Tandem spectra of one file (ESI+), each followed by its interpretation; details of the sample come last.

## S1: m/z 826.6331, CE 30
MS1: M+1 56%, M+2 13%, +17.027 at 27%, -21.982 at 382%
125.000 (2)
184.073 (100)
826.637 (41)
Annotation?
Tentative composition C47H89NO8P+. RT = 935 s.
Peak formulas, by exact mass: 826.637 C47H89NO8P+ (precursor); 184.073 C5H15NO4P+

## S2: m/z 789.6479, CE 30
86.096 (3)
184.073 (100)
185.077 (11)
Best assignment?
Tentative composition C44H90N2O7P+. The spectrum may be mixed. RT = 937 s.
Peak formulas, by exact mass: 184.073 C5H15NO4P+

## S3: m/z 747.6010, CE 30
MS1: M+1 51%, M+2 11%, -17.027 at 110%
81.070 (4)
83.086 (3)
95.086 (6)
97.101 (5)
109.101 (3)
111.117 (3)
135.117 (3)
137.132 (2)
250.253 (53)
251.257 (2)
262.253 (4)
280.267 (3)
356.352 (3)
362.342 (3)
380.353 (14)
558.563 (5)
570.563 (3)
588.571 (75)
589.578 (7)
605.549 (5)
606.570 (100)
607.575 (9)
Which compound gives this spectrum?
The ion is C41H84N2O7P+. Likely class: Organic phosphoric acids and derivatives. RT = 937 s.
Peak formulas, by exact mass: 605.549 C39H73O4+ (loss of C2H11N2O3P); 588.571 C39H74NO2+ (loss of C2H10NO5P); 380.353 C24H46NO2+; 262.253 C18H32N+; 250.253 C17H32N+; 97.101 C7H13+; 95.086 C7H11+

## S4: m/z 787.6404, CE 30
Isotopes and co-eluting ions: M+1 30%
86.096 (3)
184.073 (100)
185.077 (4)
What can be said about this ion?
Tentative composition C45H89NO7P+. RT = 934 s

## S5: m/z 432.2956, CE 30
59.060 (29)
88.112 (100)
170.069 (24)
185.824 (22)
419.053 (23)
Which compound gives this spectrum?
Tentative composition C22H42NO7+. This scan alone may not settle the call. The spectrum may be mixed. RT = 936 s.
Peak formulas, by exact mass: 88.112 C5H14N+

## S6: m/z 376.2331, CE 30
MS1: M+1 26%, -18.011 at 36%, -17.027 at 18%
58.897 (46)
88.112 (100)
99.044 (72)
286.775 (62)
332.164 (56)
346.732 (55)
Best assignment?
Tentative composition C18H34NO7+. This scan alone may not settle the call. Much of the strong signal is not assigned to this ion. RT = 937 s

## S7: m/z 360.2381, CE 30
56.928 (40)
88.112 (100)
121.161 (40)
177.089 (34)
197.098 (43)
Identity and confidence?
The ion is C18H34NO6+. This scan alone may not settle the call. The spectrum may be mixed. RT = 933 s

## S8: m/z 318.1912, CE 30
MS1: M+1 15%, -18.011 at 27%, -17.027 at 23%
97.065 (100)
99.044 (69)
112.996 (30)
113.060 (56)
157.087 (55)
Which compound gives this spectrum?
Likely formula C15H24O6 ([M+NH4]+, ion C15H28NO6+). This scan alone may not settle the call. RT = 935 s.
Peak formulas, by exact mass: 113.060 C6H9O2+; 99.044 C5H7O2+; 97.065 C6H9O+

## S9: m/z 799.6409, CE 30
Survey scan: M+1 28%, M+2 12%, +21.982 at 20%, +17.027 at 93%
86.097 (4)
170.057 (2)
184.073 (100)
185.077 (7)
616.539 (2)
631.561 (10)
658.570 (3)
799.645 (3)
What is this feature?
[M+H]+ of PC O-38:3, C46H88NO7P. The selected precursor is its M+1 isotope peak. RT = 936 s

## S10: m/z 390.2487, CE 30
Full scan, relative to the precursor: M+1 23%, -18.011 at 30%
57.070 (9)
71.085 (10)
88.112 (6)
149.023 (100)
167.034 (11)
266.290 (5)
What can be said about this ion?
Tentative composition C19H36NO7+. Another ion of the same compound would help confirm this. RT = 932 s.
Peak formulas, by exact mass: 167.034 C8H7O4+; 149.023 C8H5O3+; 88.112 C5H14N+; 71.085 C5H11+; 57.070 C4H9+

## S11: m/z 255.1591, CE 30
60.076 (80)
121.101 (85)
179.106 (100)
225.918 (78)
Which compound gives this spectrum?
Tentative composition C14H23O4+. This scan alone may not settle the call. The spectrum may be mixed. RT = 934 s.
Peak formulas, by exact mass: 179.106 C11H15O2+ (loss of C3H8O2); 121.101 C9H13+ (loss of C5H10O4)

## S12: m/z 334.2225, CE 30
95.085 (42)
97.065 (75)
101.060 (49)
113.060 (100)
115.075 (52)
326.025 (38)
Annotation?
Tentative composition C16H32NO6+. The spectrum may be mixed. RT = 934 s.
Peak formulas, by exact mass: 115.075 C6H11O2+; 113.060 C6H9O2+; 101.060 C5H9O2+; 97.065 C6H9O+; 95.085 C7H11+

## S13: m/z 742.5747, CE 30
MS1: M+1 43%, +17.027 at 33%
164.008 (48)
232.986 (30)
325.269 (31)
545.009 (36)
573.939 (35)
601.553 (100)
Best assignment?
Tentative composition C42H81NO7P+. RT = 936 s

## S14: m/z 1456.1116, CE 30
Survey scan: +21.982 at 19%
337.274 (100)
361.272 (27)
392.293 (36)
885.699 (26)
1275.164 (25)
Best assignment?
Likely the lipid PE O-36:3 (C41H78NO7P, [2M+H]+). Another ion of the same compound would help confirm this. RT = 935 s.
Peak formulas, by exact mass: 1275.164 C80H157NO7P+ (loss of C2NO7P); 392.293 C27H38NO+

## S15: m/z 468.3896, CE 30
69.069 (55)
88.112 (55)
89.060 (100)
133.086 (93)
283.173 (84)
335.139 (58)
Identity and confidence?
Tentative composition C24H54NO7+. Likely class: Organooxygen compounds. The spectrum may be mixed. RT = 936 s.
Peak formulas, by exact mass: 69.069 C5H9+

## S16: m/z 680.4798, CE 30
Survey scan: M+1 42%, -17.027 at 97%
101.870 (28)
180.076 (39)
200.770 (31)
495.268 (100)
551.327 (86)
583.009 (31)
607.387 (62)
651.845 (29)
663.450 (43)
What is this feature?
Tentative composition C42H67NO4P+. This scan alone may not settle the call. RT = 932 s

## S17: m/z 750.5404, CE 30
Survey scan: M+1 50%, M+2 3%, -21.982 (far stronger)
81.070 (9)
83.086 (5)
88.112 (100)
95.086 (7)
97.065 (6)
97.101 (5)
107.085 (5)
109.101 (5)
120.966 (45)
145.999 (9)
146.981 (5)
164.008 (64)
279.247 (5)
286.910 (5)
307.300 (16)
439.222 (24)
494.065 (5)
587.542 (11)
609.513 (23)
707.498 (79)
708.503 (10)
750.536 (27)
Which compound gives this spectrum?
Likely formula C41H78NO7P ([M+Na]+, ion C41H78NNaO7P+). Likely class: Glycerophospholipids. RT = 934 s.
Peak formulas, by exact mass: 750.536 C41H78NNaO7P+ (precursor); 707.498 C39H73NaO7P+ (loss of C2H5N); 439.222 C21H37NaO6P+; 307.300 C21H39O+; 164.008 C2H8NNaO4P+; 146.981 C2H5NaO4P+; 109.101 C8H13+; 107.085 C8H11+; 97.101 C7H13+; 97.065 C6H9O+; 95.086 C7H11+; 88.112 C5H14N+; 83.086 C6H11+; 81.070 C6H9+

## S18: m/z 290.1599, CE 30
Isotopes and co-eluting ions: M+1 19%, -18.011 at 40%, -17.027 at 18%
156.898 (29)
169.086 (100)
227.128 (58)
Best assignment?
Tentative composition C13H24NO6+. RT = 935 s.
Peak formulas, by exact mass: 227.128 C12H19O4+ (loss of CH5NO2); 169.086 C9H13O3+ (loss of C4H11NO3)
Chance of each structure for C13H23NO6 [M+H]+: diethyl 2-[(2S)-4-methyl-1-nitropentan-2-yl]propanedioate, CCOC(=O)C(C(=O)OCC)C(CC(C)C)C[N+](=O)[O-]: 18%; other: 82%

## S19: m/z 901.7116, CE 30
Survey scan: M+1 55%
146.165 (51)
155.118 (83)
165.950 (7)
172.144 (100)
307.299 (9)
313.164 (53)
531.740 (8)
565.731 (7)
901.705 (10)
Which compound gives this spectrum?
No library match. Formula: undetermined. Low-mass fragments fit 172.144 C8H18N3O+, 155.118 C8H15N2O+, 146.165 C7H20N3+. RT = 934 s

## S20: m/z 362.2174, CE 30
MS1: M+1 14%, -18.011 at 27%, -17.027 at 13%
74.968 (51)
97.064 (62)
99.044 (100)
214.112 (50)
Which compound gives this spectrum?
The ion is C17H32NO7+. This scan alone may not settle the call. RT = 934 s.
Peak formulas, by exact mass: 99.044 C5H7O2+; 97.064 C6H9O+
Chance of each structure for C17H28O7 [M+NH4]+: [6-oxo-6-(2-prop-2-enoyloxyethoxy)hexyl] 6-hydroxyhexanoate, C=CC(=O)OCCOC(=O)CCCCCOC(=O)CCCCCO: 21%; other: 79%

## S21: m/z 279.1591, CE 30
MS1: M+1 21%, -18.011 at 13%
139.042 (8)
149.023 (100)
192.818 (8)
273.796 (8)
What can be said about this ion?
Tentative composition C16H23O4+. Likely class: Benzene and substituted derivatives. RT = 934 s.
Peak formulas, by exact mass: 149.023 C8H5O3+ (loss of C8H18O)
Chance of each structure for C16H22O4 [M+H]+: Dibutyl phthalate, CCCCOC(=O)c1ccccc1C(=O)OCCCC: 26%; Octyl hydrogen phthalate, CCCCCCCCOC(=O)c1ccccc1C(=O)O: 5%; Diisobutyl phthalate, CC(C)COC(=O)c1ccccc1C(=O)OCC(C)C: 5%; other: 64%

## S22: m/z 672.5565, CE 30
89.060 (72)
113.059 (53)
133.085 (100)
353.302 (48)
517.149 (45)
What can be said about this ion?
Tentative composition C42H74NO5+. The spectrum may be mixed. RT = 934 s.
Peak formulas, by exact mass: 113.059 C6H9O2+

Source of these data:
Species: Caenorhabditis elegans
Mass spectrometer: Thermo Orbitrap ID-X Tribrid
Study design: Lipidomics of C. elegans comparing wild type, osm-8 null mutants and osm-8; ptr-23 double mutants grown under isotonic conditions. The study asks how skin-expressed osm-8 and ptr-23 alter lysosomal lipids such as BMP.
Sample metadata: material: whole worms (day 1 adults); time: day 1 adult; genotype: wild type; medium: NGM plates with OP50, 51 mM NaCl; method: positive mode lipidomics, C18
Title: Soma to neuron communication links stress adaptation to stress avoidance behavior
